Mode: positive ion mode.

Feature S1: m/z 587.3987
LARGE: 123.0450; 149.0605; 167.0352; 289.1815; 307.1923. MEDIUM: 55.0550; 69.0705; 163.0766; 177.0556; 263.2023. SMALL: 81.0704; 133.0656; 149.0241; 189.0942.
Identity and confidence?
Main product ions: 307.1923 C18H27O4+, 167.0352 C8H7O4+, 123.0450 C7H7O2+. [M+H]+ of C35H54O7; a weak lead is Integracin B, CCCC(O)CCCCCCCc1cc(O)cc(O)c1C(=O)OC(CCC)CCCCCCCc1cc(O)cc(O)c1 or something close to it. Class: Benzene and substituted derivatives. Retention time: 487 s.
Chance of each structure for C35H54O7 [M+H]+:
- 59% Integracin B, CCCC(O)CCCCCCCc1cc(O)cc(O)c1C(=O)OC(CCC)CCCCCCCc1cc(O)cc(O)c1
- 41% not listed

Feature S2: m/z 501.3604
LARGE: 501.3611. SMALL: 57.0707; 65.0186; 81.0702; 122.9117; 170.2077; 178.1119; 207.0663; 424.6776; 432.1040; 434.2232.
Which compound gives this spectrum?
Ion formula C29H50NaO5+; adduct and structure open. This ion alone may not settle the call. Retention time: 490 s.

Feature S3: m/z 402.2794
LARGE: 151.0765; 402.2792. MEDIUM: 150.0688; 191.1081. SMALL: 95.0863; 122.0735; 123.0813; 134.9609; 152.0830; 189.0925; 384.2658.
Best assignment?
Ranked ion formulas (unconfirmed): C23H36N3O3+ (94% of fragment height). Top candidate: [M+H]+ of C23H35N3O3. If C23H36N3O3+: peaks explained: 191.1081 C12H15O2+, 151.0765 C9H11O2+. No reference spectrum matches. Retention time: 483 s.

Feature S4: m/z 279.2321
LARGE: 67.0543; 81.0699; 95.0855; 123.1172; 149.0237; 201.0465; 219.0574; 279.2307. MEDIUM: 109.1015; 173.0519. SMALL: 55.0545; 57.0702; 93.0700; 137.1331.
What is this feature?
Main product ions: 95.0855 C7H11+, 81.0699 C6H9+, 67.0543 C5H7+. Ion formula C18H31O2+; adduct and structure open. Retention time: 508 s.

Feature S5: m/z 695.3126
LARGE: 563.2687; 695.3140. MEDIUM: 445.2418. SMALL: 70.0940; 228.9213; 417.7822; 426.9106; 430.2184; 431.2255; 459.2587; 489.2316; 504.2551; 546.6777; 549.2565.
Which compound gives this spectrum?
Precursor loses C5H8O4 to 563.2687. Tentative composition C39H43N4O8+. Retention time: 487 s.
Chance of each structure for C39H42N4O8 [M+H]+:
- 25% C=Cc1c(C)c2cc3[nH]c(cc4nc(cc5nc(cc1[nH]2)C(C)=C5CCC(=O)OC1OC(CO)C(O)C1O)C(CCC(=O)O)=C4C)c(C)c3C=C
- 4% C=CC1=C(C)C2=CC3=NC(=CC4=NC(=CC5=NC(=CC1=N2)C(C)=C5CC)C(C)=C4CCC(=O)O)C(CCC(=O)OC1OCC(O)C(O)C1O)=C3C (in silico)
- 71% not listed

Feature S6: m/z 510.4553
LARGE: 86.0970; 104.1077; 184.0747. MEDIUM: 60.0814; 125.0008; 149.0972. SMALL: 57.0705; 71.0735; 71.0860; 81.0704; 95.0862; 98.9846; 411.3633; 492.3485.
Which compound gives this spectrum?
By mass alone: 149.0972 C10H13O+, 104.1077 C5H14NO+, 86.0970 C5H12N+, 60.0814 C3H10N+. Commonly read as 104.1077 (choline), though other structures fit. No formula scored well. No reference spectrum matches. Retention time: 480 s.

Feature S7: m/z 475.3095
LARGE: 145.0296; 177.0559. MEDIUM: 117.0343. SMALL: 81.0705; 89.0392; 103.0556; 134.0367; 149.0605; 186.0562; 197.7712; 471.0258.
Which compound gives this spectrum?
[M+H]+ of C28H42O6; a weak lead is COc1cc(C=CC(=O)OCCCCCCCCC=CCCCCCCCC(=O)O)ccc1O or something close to it. Retention time: 502 s.
Chance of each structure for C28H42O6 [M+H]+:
- 24% COc1cc(C=CC(=O)OCCCCCCCCC=CCCCCCCCC(=O)O)ccc1O
- 12% COC(=O)C=CCCCCCCCCCCCCCCOC(=O)C=Cc1ccc(O)c(OC)c1
- 7% CCCCCCC(CC=CCCCCCCCC(=O)O)OC(=O)C=Cc1ccc(O)c(OC)c1
- 57% not listed

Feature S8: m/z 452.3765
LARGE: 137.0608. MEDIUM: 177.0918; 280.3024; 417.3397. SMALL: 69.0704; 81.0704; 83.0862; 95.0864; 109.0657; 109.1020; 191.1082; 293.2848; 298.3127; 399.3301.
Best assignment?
Precursor loses H2O + NH3 to 417.3397. Tentative composition C27H50NO4+. Retention time: 492 s.

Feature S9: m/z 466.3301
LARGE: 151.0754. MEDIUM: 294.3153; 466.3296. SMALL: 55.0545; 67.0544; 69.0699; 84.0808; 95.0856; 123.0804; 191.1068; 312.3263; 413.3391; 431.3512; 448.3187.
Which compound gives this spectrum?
Tentative composition C23H49NO6P+. This scan alone may not settle the call. Retention time: 507 s.

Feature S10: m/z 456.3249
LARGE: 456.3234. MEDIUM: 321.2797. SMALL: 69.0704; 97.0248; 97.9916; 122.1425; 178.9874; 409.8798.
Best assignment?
Tentative composition C27H42N3O3+. This scan alone may not settle the call. Retention time: 492 s.
Chance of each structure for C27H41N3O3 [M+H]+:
- 10% CC(=O)Nc1cnn(CC(=O)C2CCC3C4CCC5CC(C)(O)CCC5(C)C4CCC23C)c1
- 3% CC1(O)CCC2C(CCC3C2CCC2(C)C(C(=O)Cn4cnn(CC5CC5)c4=O)CCC32)C1
- 3% CNC(=O)c1cnn(CC(=O)C2CCC3C4CCC5CC(C)(O)CCC5(C)C4CCC23C)c1
- 84% not listed

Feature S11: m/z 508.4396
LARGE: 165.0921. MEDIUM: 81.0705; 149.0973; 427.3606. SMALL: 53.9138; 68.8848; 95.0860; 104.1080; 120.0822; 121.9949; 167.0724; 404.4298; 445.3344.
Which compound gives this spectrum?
Assigned ions: 427.3606 C29H47O2+, 165.0921 C10H13O2+, 149.0973 C10H13O+. Ion C31H58NO4+, likely [M+NH4]+ of C31H54O4; structure open. Class: Prenol lipids. Retention time: 487 s.

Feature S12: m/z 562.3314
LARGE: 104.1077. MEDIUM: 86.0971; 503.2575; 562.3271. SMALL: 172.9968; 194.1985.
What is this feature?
Precursor loses C3H9N to 503.2575. Tentatively the lipid LPC 18:0 (C26H54NO7P, [M+K]+). Retention time: 502 s.

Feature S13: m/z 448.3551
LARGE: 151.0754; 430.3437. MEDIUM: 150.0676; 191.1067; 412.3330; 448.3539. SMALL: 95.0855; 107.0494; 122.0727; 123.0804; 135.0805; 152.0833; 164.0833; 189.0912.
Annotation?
Precursor loses H2O to 430.3437, 2 H2O to 412.3330. Tentative composition C28H47O4+. The selected precursor is its M+1 isotope peak. Retention time: 507 s.

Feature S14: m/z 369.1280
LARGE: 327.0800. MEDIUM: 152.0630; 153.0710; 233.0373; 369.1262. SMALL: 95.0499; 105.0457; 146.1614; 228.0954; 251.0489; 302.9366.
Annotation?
Precursor loses C3H6 to 327.0800. [M+H]+ of C21H21O4P; a weak lead is diphenyl (4-propan-2-ylphenyl) phosphate, CC(C)c1ccc(OP(=O)(Oc2ccccc2)Oc2ccccc2)cc1 or something close to it. Class: Organic phosphoric acids and derivatives. Retention time: 479 s.
Chance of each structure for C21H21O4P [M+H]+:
- 30% 2-Isopropylphenyl diphenyl phosphate, CC(C)c1ccccc1OP(=O)(Oc1ccccc1)Oc1ccccc1
- 19% diphenyl (4-propan-2-ylphenyl) phosphate, CC(C)c1ccc(OP(=O)(Oc2ccccc2)Oc2ccccc2)cc1
- 3% diphenyl (3-propan-2-ylphenyl) phosphate, CC(C)c1cccc(OP(=O)(Oc2ccccc2)Oc2ccccc2)c1
- 48% not listed

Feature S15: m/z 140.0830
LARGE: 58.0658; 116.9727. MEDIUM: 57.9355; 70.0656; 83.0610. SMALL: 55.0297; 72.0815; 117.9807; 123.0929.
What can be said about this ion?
Assigned ions: 83.0610 C4H7N2+, 58.0658 C3H8N+. Ion C6H10N3O+, likely [M+H]+ of C6H9N3O; structure open. Some main peaks are unassigned, so the spectrum may be mixed. Retention time: 482 s.

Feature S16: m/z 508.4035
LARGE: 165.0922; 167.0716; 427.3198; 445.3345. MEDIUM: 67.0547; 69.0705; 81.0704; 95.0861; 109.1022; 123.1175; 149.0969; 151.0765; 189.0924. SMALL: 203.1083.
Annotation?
Ion C30H54NO5+, likely [M+NH4]+ of C30H50O5; structure open. This scan alone may not settle the call. Retention time: 490 s.

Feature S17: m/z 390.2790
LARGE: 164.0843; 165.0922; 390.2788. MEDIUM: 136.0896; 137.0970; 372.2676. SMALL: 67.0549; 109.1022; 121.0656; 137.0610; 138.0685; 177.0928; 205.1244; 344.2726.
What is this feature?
Precursor loses H2O to 372.2676. Ranked ion formulas (unconfirmed): C22H36N3O3+ (97% of fragment height). Top candidate: [M+H]+ of C22H35N3O3. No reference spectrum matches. Retention time: 479 s.

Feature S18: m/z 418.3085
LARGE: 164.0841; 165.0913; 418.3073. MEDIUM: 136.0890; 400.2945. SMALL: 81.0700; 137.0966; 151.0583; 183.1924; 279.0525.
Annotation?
By mass alone: 81.0700 C6H9+. Ranked ion formulas (unconfirmed): C24H40N3O3+ (70% of fragment height). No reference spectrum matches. Retention time: 509 s.

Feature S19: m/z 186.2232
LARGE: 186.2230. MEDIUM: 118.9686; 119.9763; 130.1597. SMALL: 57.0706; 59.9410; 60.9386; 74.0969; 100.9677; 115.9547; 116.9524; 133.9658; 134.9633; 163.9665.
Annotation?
Precursor loses C4H8 to 130.1597. Fragment formulas: 130.1597 C8H20N+, 74.0969 C4H12N+, 57.0706 C4H9+. Ion formula C12H28N+; adduct and structure open. Retention time: 475 s.

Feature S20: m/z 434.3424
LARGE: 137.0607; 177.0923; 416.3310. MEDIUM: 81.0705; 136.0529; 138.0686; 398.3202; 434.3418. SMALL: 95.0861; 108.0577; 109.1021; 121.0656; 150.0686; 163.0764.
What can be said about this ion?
Precursor loses H2O to 416.3310, 2 H2O to 398.3202. Ranked ion formulas (unconfirmed): C25H44N3O3+ (100% of fragment height). Top candidate: [M+H]+ of C25H43N3O3. If C25H44N3O3+: assigned ions: 416.3310 C25H42N3O2+, 137.0607 C8H9O2+. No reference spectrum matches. Retention time: 494 s.

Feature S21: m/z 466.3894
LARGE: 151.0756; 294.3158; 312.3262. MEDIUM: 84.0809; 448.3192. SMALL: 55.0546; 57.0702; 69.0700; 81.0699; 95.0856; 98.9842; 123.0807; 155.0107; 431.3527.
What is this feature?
By mass alone: 95.0856 C7H11+, 84.0809 C5H10N+, 69.0700 C5H9+, 55.0546 C4H7+. Commonly read as 84.0809 (lysine or pipecolate immonium), though other structures fit. No formula scored well. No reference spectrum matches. Retention time: 510 s.

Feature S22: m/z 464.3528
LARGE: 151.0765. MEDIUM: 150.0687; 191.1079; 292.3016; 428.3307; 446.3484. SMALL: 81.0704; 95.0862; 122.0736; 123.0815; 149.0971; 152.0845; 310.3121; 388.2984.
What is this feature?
Precursor loses 2 H2O to 428.3307. Tentative composition C24H51NO5P+. This ion alone may not settle the call. Retention time: 476 s.

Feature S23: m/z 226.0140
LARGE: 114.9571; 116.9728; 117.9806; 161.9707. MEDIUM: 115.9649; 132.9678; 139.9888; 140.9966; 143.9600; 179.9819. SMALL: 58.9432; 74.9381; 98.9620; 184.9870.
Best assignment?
Likely inorganic or metal-containing ion. Retention time: 479 s.

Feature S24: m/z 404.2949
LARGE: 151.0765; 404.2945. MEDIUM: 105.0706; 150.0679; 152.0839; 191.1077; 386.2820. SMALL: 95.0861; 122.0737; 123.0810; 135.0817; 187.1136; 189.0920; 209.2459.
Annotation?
By mass alone: 135.0817 C9H11O+, 105.0706 C8H9+, 95.0861 C7H11+. Ranked ion formulas (unconfirmed): C23H38N3O3+ (84% of fragment height). Top candidate: [M+H]+ of C23H37N3O3. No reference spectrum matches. Retention time: 495 s.

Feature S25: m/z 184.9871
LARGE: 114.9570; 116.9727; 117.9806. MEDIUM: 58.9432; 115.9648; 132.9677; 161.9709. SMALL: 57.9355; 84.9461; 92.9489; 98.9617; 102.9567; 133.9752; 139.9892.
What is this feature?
Likely inorganic or metal-containing ion. Retention time: 481 s.

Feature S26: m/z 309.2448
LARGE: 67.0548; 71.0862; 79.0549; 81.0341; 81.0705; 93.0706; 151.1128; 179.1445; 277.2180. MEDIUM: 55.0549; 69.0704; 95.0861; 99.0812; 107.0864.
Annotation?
Precursor loses CH4O to 277.2180. Tentatively the lipid FA 18:3;O methyl ester (C19H32O3, [M+H]+). Retention time: 502 s.

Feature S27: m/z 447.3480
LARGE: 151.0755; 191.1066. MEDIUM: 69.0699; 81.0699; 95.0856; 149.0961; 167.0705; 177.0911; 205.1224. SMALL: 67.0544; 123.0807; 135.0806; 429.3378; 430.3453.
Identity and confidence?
By mass alone: 95.0856 C7H11+, 81.0699 C6H9+, 69.0699 C5H9+, 67.0544 C5H7+. No formula scored well. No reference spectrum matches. Retention time: 506 s.

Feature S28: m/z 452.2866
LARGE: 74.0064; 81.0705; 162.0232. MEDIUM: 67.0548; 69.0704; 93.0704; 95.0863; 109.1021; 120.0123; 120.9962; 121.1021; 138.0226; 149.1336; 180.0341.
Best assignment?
[M+H]+ of C25H41NO4S; best candidate, uncertain: CC(=O)NC(CS(=O)CC=C(C)CCC=C(C)CCC=C(C)CCC=C(C)C)C(=O)O. Retention time: 476 s.
Chance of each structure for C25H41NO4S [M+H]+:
- 53% CC(=O)NC(CS(=O)CC=C(C)CCC=C(C)CCC=C(C)CCC=C(C)C)C(=O)O
- 47% not listed

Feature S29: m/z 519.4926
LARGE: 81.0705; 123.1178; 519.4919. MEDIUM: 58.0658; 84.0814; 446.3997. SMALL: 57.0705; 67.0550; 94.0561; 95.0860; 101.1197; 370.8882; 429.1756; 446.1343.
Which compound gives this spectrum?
Fragments: 123.1178 C9H15+, 81.0705 C6H9+. Ion C33H63N2O2+, likely [M+H]+ of C33H62N2O2; structure open. Retention time: 494 s.
Chance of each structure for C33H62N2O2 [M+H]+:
- 19% CCCCCCCCCCCCCCCCCCCCC1CC(=O)N(C2CC(C)(C)NC(C)(C)C2)C1=O (in silico)
- 5% CCCCCCCCCCC1(CCCCCCCCCC)CC(=O)N(C2CC(C)(C)NC(C)(C)C2)C1=O
- 76% not listed

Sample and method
Source: Mus musculus
MS platform: Q Exactive
Project: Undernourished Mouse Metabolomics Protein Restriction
